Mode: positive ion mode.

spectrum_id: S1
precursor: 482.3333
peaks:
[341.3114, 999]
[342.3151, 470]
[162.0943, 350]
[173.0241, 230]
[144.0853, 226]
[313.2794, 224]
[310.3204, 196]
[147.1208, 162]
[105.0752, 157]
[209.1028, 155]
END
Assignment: Neutral losses: C2H8NO4P to 341.3114. Formula candidates: C27H48NO4S+ 0.11. Retention 603 s.

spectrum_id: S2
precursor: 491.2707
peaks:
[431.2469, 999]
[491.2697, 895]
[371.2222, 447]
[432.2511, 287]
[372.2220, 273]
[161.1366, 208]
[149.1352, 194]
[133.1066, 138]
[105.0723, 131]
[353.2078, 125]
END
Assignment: Tentative composition C22H45NaO8P+. Another ion of the same compound would help confirm this. Retention 604 s.

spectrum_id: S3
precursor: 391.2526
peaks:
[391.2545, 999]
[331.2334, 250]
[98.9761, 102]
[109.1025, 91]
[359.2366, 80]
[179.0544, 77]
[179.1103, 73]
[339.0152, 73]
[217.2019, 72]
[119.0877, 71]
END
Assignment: Neutral losses: C2H4O2 to 331.2334. Fragments with one fitting formula: 109.1025 C8H13+. Retention 608 s.

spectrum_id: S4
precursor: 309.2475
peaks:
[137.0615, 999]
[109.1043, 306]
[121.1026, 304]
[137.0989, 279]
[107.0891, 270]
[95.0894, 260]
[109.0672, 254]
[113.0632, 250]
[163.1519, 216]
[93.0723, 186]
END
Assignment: Fragments with one fitting formula: 121.1026 C9H13+. Retention 610 s.

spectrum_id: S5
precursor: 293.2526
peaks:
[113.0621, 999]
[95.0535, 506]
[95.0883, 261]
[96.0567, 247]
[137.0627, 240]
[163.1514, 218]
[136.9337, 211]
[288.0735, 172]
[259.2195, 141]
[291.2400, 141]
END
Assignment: No confident match or formula. Retention 611 s.

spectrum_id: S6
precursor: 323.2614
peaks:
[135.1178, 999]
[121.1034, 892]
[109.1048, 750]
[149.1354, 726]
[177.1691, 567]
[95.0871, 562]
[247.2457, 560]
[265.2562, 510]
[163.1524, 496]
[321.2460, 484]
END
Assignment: The ion is C20H35O3+. A better scan would help confirm this. Some main peaks are unassigned, so the spectrum may be mixed. Retention 632 s.

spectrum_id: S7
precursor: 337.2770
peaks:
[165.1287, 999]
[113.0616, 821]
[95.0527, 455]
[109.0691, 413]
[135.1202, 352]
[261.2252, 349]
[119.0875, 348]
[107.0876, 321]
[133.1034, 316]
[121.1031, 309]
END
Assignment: Tentative composition C21H37O3+. A better scan would help confirm this. Some main peaks are unassigned, so the spectrum may be mixed. Retention 635 s.

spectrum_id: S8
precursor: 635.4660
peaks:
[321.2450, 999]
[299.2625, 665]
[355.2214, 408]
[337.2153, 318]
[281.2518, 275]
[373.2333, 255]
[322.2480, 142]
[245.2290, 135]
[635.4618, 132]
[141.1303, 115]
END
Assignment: Unknown. Retention 644 s.

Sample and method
Organism: Homo sapiens
Instrument: maXis
Study design: MS/MS data were collected from human stool samples in a time course study.
Sample metadata: method: maXis instrument, MS/MS; material: stool
Data set: Human Stool Study from Human Stool
Tags: Human, Time Course, Stool
